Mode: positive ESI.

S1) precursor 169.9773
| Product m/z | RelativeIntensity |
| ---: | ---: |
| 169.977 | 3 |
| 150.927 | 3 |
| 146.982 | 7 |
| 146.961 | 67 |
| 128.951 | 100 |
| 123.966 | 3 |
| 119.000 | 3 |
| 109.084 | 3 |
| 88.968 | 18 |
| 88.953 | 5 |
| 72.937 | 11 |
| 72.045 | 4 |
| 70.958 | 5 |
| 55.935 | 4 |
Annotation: Reads as inorganic or metal-containing ion. Confidence 0.80. RT = 3.4 min

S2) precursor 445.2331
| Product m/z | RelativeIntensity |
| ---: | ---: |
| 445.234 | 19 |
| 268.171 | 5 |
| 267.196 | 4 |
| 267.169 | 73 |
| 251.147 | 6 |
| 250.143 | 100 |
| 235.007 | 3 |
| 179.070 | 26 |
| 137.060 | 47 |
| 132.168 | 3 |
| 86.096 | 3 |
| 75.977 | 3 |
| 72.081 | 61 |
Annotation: [M+H]+ of C24H32N2O6; best candidate, uncertain: JBIR-94, COc1cc(CCC(=O)NCCCCNC(=O)CCc2ccc(O)c(OC)c2)ccc1O. Class: Phenols. Confidence 0.70. RT = 3.4 min.
Assigned peaks: m/z 445.234 precursor | m/z 267.196 C16H27O3+ (C8H6N2O3 lost) | m/z 267.169 C14H23N2O3+ (C10H10O3 lost) | m/z 250.143 C14H20NO3+ (C10H13NO3 lost) | m/z 179.070 C10H11O3+ | m/z 137.060 C8H9O2+ | m/z 72.081 C4H10N+
Ranked candidates for C24H32N2O6 [M+H]+: JBIR-94, COc1cc(CCC(=O)NCCCCNC(=O)CCc2ccc(O)c(OC)c2)ccc1O (0.70) | none of these (0.30)

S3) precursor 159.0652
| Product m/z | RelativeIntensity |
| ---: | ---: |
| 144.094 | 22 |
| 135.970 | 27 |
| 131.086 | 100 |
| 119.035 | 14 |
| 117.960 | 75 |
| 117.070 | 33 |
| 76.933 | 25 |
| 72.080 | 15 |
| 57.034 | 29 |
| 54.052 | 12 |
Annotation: Tentative composition C7H11O4+. A better scan would help confirm this. RT = 3.4 min

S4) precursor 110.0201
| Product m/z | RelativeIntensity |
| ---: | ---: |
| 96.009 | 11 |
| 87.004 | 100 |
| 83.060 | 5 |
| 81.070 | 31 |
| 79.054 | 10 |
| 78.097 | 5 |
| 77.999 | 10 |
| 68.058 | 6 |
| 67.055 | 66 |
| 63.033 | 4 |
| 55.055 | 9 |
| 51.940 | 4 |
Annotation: Reads as magnesium adduct ion (MgC2H4N3O+). A better scan would help confirm this. Confidence 0.90. RT = 3.5 min

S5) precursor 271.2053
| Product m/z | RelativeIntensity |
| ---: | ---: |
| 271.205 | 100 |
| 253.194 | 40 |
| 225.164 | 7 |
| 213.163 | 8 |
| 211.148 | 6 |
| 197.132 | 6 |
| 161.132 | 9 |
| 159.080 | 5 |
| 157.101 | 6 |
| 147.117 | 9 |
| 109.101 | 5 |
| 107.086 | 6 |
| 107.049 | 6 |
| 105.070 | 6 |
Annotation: Composition C19H27O+; not identified further. Class: Steroids and steroid derivatives. Confidence 1.00. RT = 3.5 min.
Assigned peaks: m/z 271.205 precursor | m/z 225.164 C17H21+ (C2H6O lost) | m/z 213.163 C16H21+ (C3H6O lost) | m/z 211.148 C16H19+ (C3H8O lost) | m/z 197.132 C15H17+ (C4H10O lost) | m/z 161.132 C12H17+ (C7H10O lost) | m/z 159.080 C11H11O+ (C8H16 lost) | m/z 157.101 C12H13+ (C7H14O lost) | m/z 147.117 C11H15+ (C8H12O lost) | m/z 109.101 C8H13+ (C11H14O lost) | m/z 107.086 C8H11+ (C11H16O lost) | m/z 107.049 C7H7O+ (C12H20 lost) | m/z 105.070 C8H9+ (C11H18O lost)
Ranked candidates for C19H26O [M+H]+: CC12CCC3C(C=CC4=CCCCC43C)C1CCC2=O (0.26) | CC12CCC=C1C1=C(CC2)C2(C)CCC(=O)CC2CC1 (in silico) (0.03) | none of these (0.71)

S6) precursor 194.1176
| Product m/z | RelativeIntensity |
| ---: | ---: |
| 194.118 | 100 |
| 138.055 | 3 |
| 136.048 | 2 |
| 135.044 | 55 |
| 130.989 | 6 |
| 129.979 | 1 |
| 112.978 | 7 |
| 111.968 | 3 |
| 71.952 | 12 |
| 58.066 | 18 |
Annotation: [M]+ of C11H16NO2; a weak lead is (4-carboxyphenyl)methyl-trimethylazanium, C[N+](C)(C)Cc1ccc(C(=O)O)cc1 or something close to it. Confidence 0.51. RT = 3.5 min.
Assigned peaks: m/z 194.118 precursor | m/z 138.055 C7H8NO2+ (C4H8 lost) | m/z 135.044 C8H7O2+ (C3H9N lost) | m/z 58.066 C3H8N+ (C8H8O2 lost)
Ranked candidates for C11H16NO2 [M]+: (4-carboxyphenyl)methyl-trimethylazanium, C[N+](C)(C)Cc1ccc(C(=O)O)cc1 (0.30) | (3-carboxyphenyl)methyl-trimethylazanium, C[N+](C)(C)Cc1cccc(C(=O)O)c1 (0.03) | none of these (0.67)

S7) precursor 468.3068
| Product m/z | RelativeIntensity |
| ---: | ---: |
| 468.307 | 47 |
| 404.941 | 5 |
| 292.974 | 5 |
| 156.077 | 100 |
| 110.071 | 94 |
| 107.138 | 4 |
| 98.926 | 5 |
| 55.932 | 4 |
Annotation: Tentative composition C24H42N3O6+. Class: Carboxylic acids and derivatives. Confidence 0.88. RT = 3.6 min.
Assigned peaks: m/z 468.307 precursor | m/z 156.077 C6H10N3O2+ | m/z 110.071 C5H8N3+
Ranked candidates for C24H41N3O6 [M+H]+: CCCCCCCCC1OOC(CCCCCCCC(=O)NC(Cc2cnc[nH]2)C(=O)O)O1 (in silico) (0.11) | none of these (0.89)

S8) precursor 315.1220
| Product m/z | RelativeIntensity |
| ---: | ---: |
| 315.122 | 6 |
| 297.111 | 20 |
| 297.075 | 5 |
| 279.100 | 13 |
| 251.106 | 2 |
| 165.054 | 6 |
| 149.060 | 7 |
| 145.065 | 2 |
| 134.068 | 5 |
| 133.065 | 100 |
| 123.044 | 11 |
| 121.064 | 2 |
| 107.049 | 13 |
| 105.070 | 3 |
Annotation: [M+H]+ of C18H18O5; a weak lead is 6-Hydroxyenterolactone, O=C1OCC(Cc2cccc(O)c2)C1Cc1cc(O)ccc1O or something close to it. Class: Furanoid lignans. Confidence 0.52. RT = 3.6 min.
Assigned peaks: m/z 315.122 precursor | m/z 297.111 C18H17O4+ (H2O lost) | m/z 165.054 C9H9O3+ (C9H10O2 lost) | m/z 149.060 C9H9O2+ (C9H10O3 lost) | m/z 133.065 C9H9O+ (C9H10O4 lost) | m/z 123.044 C7H7O2+ (C11H12O3 lost) | m/z 107.049 C7H7O+
Ranked candidates for C18H18O5 [M+H]+: 5-Hydroxyenterolactone, O=C1OCC(Cc2cccc(O)c2)C1Cc1cc(O)cc(O)c1 (0.26) | 4'-Hydroxyenterolactone, O=C1OCC(Cc2ccc(O)c(O)c2)C1Cc1cccc(O)c1 (0.10) | 4-Hydroxyenterolactone, O=C1OCC(Cc2cccc(O)c2)C1Cc1ccc(O)c(O)c1 (0.08) | 6'-Hydroxyenterolactone, O=C1OCC(Cc2cc(O)ccc2O)C1Cc1cccc(O)c1 (0.04) | 6-Hydroxyenterolactone, O=C1OCC(Cc2cccc(O)c2)C1Cc1cc(O)ccc1O (0.04) | none of these (0.48)

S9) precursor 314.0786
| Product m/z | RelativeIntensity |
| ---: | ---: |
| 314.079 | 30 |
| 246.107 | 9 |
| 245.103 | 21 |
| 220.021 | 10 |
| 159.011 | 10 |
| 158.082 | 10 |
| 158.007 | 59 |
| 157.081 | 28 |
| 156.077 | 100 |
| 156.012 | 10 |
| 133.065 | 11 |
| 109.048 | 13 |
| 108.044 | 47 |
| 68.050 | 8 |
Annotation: Fragments with one fitting formula: 156.077 C6H10N3O2+, 108.044 C6H6NO+, 68.050 C4H6N+. No confident formula. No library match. RT = 3.6 min

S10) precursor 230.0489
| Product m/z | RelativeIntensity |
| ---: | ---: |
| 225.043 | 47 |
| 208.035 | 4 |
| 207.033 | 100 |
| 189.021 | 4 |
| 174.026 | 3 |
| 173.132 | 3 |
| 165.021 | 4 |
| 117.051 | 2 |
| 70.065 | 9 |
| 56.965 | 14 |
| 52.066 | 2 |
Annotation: Reads as siloxane background ion. Confidence 0.95. RT = 3.6 min

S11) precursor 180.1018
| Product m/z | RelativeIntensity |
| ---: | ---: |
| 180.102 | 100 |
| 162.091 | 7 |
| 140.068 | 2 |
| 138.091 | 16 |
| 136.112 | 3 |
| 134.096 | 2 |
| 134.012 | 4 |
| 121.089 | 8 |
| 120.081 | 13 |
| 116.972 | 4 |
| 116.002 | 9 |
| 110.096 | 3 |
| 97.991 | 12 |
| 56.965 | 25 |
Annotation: Composition C10H14NO2+; not identified further. RT = 3.7 min

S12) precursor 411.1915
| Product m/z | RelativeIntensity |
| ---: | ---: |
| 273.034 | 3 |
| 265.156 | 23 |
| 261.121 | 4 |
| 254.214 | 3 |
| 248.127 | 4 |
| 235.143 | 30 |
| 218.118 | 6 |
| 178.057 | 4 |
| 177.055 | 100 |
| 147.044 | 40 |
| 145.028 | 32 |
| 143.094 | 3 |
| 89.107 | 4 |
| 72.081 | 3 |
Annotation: [M+H]+ of C23H26N2O5, probably COc1cc(C=CC(=O)NCCCCNC(=O)C=Cc2ccc(O)cc2)ccc1O. Class: Cinnamic acids and derivatives. Confidence 0.72. RT = 3.7 min.
Assigned peaks: m/z 235.143 C13H19N2O2+ from *NCCCCNC(=O)C=Cc1ccc(O)cc1 | m/z 218.118 C13H16NO2+ from *CCCCNC(=O)C=Cc1ccc(O)cc1 | m/z 177.055 C10H9O3+ feruloyl acylium | m/z 147.044 C9H7O2+ coumaroyl acylium | m/z 145.028 C9H5O2+
Ranked candidates for C23H26N2O5 [M+H]+: COc1cc(C=CC(=O)NCCCCNC(=O)C=Cc2ccc(O)cc2)ccc1O (0.72) | Coumaroyl feruloylputrescine, COc1cc(C=CC(=O)N(CCCCN)C(=O)C=Cc2ccc(O)cc2)ccc1O (0.04) | none of these (0.24)

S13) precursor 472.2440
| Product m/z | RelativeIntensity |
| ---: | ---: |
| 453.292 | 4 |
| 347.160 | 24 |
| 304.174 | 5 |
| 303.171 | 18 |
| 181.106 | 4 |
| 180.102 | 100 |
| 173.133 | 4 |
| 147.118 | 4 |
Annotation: Tentative composition C25H34N3O6+. Another ion of the same compound would help confirm this. Confidence 0.58. RT = 3.8 min.
Assigned peaks: m/z 347.160 C18H23N2O5+ (C7H11NO lost) | m/z 303.171 C17H23N2O3+ (C8H11NO3 lost) | m/z 180.102 C10H14NO2+ | m/z 173.133 C13H17+

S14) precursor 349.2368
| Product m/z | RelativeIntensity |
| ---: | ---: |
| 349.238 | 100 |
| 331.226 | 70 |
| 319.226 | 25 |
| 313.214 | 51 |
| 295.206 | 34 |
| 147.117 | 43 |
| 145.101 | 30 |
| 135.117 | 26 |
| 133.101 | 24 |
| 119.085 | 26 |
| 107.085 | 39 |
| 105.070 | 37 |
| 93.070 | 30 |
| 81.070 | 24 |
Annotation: [M+H]+ of C21H32O4; a weak lead is Alfadolone, CC12CC(=O)C3C(CCC4CC(O)CCC43C)C1CCC2C(=O)CO or something close to it. Confidence 0.68. RT = 3.8 min.
Assigned peaks: m/z 349.238 precursor | m/z 331.226 C21H31O3+ (H2O lost) | m/z 319.226 C20H31O3+ (CH2O lost) | m/z 295.206 C21H27O+ (3 H2O lost) | m/z 147.117 C11H15+ | m/z 145.101 C11H13+ | m/z 135.117 C10H15+ | m/z 133.101 C10H13+ | m/z 119.085 C9H11+ | m/z 107.085 C8H11+ | m/z 105.070 C8H9+ | m/z 93.070 C7H9+ | m/z 81.070 C6H9+
Ranked candidates for C21H32O4 [M+H]+: Alfadolone, CC12CC(=O)C3C(CCC4CC(O)CCC43C)C1CCC2C(=O)CO (0.47) | CC(=O)C1(O)CCC2C3CCC4CC(O)CCC4(C)C3C(=O)CC21C (0.20) | CC(=O)C1CCC2C3CCC4CC(O)C(O)CC4(C)C3C(=O)CC12C (0.07) | none of these (0.26)

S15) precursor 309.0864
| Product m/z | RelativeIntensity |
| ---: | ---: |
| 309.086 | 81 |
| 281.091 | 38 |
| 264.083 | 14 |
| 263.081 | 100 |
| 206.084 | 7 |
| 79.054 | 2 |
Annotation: [M+H]+ of C17H12N2O4, probably Flazin, O=C(O)c1cc2c([nH]c3ccccc32)c(-c2ccc(CO)o2)n1. Confidence 0.75. RT = 3.8 min.
Assigned peaks: m/z 309.086 precursor | m/z 281.091 C16H13N2O3+ (CO lost) | m/z 263.081 C16H11N2O2+ (CH2O2 lost)
Ranked candidates for C17H12N2O4 [M+H]+: Flazin, O=C(O)c1cc2c([nH]c3ccccc32)c(-c2ccc(CO)o2)n1 (0.75) | none of these (0.25)

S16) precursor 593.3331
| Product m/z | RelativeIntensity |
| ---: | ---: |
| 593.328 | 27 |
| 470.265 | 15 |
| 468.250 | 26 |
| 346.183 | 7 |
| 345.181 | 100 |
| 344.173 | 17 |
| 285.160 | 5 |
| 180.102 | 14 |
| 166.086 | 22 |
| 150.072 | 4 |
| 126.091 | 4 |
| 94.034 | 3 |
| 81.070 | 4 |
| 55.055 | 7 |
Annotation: [M+H]+ of C33H44N4O6; best candidate, uncertain: Urobilinogen, CCC1=C(C)C(Cc2[nH]c(Cc3[nH]c(CC4NC(=O)C(C)=C4CC)c(C)c3CCC(=O)O)c(CCC(=O)O)c2C)NC1=O. Class: Tetrapyrroles and derivatives. Confidence 0.53. RT = 3.8 min.
Assigned peaks: m/z 593.328 precursor | m/z 470.265 C26H36N3O5+ (C7H9NO lost) | m/z 468.250 C26H34N3O5+ (C7H11NO lost) | m/z 345.181 C19H25N2O4+ | m/z 344.173 C19H24N2O4+• | m/z 285.160 C17H21N2O2+ | m/z 180.102 C10H14NO2+ | m/z 166.086 C9H12NO2+ | m/z 126.091 C7H12NO+ | m/z 55.055 C4H7+
Ranked candidates for C33H44N4O6 [M+H]+: Urobilinogen, CCC1=C(C)C(Cc2[nH]c(Cc3[nH]c(CC4NC(=O)C(C)=C4CC)c(C)c3CCC(=O)O)c(CCC(=O)O)c2C)NC1=O (0.53) | none of these (0.47)

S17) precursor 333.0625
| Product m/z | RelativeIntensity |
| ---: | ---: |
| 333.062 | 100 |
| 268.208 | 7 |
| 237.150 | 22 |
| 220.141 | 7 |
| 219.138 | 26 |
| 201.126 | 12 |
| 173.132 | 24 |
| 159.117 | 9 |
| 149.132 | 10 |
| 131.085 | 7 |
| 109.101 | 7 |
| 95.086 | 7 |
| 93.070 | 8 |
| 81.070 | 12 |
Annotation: Composition C12H14N4NaO4S+; not identified further. Another ion of the same compound would help confirm this. RT = 3.8 min

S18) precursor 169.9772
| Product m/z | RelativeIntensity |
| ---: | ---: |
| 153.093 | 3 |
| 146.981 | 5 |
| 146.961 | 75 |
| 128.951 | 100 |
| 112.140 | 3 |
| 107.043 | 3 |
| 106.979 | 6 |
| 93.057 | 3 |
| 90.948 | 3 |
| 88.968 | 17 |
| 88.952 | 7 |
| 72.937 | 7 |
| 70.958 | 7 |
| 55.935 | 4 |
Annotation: Reads as inorganic or metal-containing ion. Confidence 0.80. RT = 3.8 min

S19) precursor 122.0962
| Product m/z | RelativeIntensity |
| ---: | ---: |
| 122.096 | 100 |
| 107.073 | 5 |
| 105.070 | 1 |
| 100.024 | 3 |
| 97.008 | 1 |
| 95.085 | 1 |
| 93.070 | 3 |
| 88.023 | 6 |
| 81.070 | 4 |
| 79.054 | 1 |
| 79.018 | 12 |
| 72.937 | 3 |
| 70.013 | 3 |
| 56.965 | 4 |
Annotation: Composition C8H12N+; not identified further. RT = 3.9 min

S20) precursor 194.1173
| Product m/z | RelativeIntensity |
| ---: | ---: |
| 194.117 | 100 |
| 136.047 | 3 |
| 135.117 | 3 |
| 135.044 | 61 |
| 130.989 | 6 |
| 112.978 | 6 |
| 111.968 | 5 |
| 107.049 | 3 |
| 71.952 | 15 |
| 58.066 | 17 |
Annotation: Ion C11H16NO2+, likely [M]+ of C11H16NO2; structure open. Confidence 0.81. RT = 3.9 min.
Assigned peaks: m/z 194.117 precursor | m/z 135.117 C10H15+ (CHNO2 lost) | m/z 135.044 C8H7O2+ (C3H9N lost) | m/z 107.049 C7H7O+ (C4H9NO lost) | m/z 58.066 C3H8N+ (C8H8O2 lost)
Ranked candidates for C11H16NO2 [M]+: (4-carboxyphenyl)methyl-trimethylazanium, C[N+](C)(C)Cc1ccc(C(=O)O)cc1 (0.48) | (3-carboxyphenyl)methyl-trimethylazanium, C[N+](C)(C)Cc1cccc(C(=O)O)c1 (0.03) | none of these (0.49)

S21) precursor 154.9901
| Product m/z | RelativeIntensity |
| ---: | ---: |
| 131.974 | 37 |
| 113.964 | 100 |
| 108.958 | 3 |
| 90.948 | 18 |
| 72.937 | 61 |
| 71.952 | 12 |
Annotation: Reads as inorganic or metal-containing ion. Confidence 0.80. RT = 4.0 min

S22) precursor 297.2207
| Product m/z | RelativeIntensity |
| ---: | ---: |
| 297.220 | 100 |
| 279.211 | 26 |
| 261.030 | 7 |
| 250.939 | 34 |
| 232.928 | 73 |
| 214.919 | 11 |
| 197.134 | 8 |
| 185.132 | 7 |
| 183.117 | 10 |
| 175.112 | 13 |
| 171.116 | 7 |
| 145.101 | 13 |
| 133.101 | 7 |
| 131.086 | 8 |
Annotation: Composition C21H29O+; not identified further. A better scan would help confirm this. RT = 4.0 min

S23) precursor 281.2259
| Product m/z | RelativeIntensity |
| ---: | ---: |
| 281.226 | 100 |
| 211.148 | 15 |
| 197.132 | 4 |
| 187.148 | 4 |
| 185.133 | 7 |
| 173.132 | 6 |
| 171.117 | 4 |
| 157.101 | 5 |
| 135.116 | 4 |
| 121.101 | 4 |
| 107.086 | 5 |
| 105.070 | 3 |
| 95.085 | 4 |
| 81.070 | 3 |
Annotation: Tentative composition C21H29+. Confidence 0.86. RT = 4.0 min.
Assigned peaks: m/z 281.226 precursor | m/z 211.148 C16H19+ (C5H10 lost) | m/z 197.132 C15H17+ (C6H12 lost) | m/z 187.148 C14H19+ (C7H10 lost) | m/z 185.133 C14H17+ (C7H12 lost) | m/z 173.132 C13H17+ (C8H12 lost) | m/z 171.117 C13H15+ (C8H14 lost) | m/z 157.101 C12H13+ (C9H16 lost) | m/z 135.116 C10H15+ (C11H14 lost) | m/z 121.101 C9H13+ (C12H16 lost) | m/z 107.086 C8H11+ (C13H18 lost) | m/z 105.070 C8H9+ (C13H20 lost) | m/z 95.085 C7H11+ (C14H18 lost) | m/z 81.070 C6H9+
Ranked candidates for C21H28 [M+H]+: CCC1=CCC2C3CCC4=CCC=CC4(C)C3=CCC12C (0.10) | CCC1=CCC2C3CCC4=CC=CCC4(C)C3=CCC12C (0.06) | none of these (0.84)

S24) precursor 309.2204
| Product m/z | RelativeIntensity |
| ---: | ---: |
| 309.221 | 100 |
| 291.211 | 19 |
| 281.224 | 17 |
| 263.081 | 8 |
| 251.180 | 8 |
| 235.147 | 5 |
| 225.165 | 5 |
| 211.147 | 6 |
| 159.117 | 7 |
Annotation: Tentative composition C22H29O+. Confidence 0.78. RT = 4.0 min.
Assigned peaks: m/z 309.221 precursor | m/z 291.211 C22H27+ (H2O lost) | m/z 251.180 C19H23+ (C3H6O lost) | m/z 225.165 C17H21+ (C5H8O lost) | m/z 159.117 C12H15+ (C10H14O lost)

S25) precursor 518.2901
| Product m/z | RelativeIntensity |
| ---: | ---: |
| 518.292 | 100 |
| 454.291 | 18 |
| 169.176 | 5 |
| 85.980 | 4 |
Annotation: Tentative composition C27H45NNaO5S+. A better scan would help confirm this. Confidence 0.79. RT = 4.1 min.
Assigned peaks: m/z 518.292 precursor | m/z 454.291 C26H41NNaO4+ (CH4OS lost)

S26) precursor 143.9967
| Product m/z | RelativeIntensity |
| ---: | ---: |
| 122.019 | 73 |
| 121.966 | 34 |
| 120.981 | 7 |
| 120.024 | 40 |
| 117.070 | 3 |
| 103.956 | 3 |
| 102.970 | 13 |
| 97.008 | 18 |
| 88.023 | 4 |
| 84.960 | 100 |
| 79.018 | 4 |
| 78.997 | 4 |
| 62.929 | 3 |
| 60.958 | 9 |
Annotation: Reads as inorganic or metal-containing ion. A better scan would help confirm this. Confidence 0.78. RT = 4.1 min

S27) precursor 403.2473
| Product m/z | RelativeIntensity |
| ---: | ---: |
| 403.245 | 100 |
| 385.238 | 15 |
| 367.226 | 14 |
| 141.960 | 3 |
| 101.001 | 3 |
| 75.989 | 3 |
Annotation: Precursor loses 2 H2O to 367.226. Formula candidates: C24H35O5+ 0.94. Top candidate: [M+H]+ of C24H34O5. Under C24H35O5+: peaks explained: 385.238 C24H33O4+, 367.226 C24H31O3+. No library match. RT = 4.1 min

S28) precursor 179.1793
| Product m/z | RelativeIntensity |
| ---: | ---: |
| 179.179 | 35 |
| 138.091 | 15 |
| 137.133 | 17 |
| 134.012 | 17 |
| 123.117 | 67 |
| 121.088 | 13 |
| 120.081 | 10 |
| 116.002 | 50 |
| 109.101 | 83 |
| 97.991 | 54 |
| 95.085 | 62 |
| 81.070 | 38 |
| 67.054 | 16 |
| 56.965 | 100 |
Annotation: Composition C13H23+; not identified further. Confidence 0.94. RT = 4.1 min.
Assigned peaks: m/z 179.179 precursor | m/z 137.133 C10H17+ (C3H6 lost) | m/z 123.117 C9H15+ (C4H8 lost) | m/z 109.101 C8H13+ (C5H10 lost) | m/z 95.085 C7H11+ (C6H12 lost) | m/z 81.070 C6H9+ (C7H14 lost) | m/z 67.054 C5H7+ (C8H16 lost)

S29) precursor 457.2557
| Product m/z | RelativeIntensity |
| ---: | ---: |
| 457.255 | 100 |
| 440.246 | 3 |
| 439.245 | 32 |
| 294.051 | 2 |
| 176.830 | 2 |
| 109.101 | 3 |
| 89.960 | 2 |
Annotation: Ion C25H38NaO6+, likely [M+Na]+ of C25H38O6; structure open. Class: Prenol lipids. Confidence 0.90. RT = 4.2 min.
Assigned peaks: m/z 457.255 precursor | m/z 439.245 C25H36NaO5+ (H2O lost) | m/z 109.101 C8H13+

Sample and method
Species: Rattus norvegicus
Acquired on: Q Exactive
Setting: site MI
Material: cecum
Extract: 50% MeOH
Method: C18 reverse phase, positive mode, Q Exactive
Dataset: CMI - SEED - Cecum Metabolomics
Accession: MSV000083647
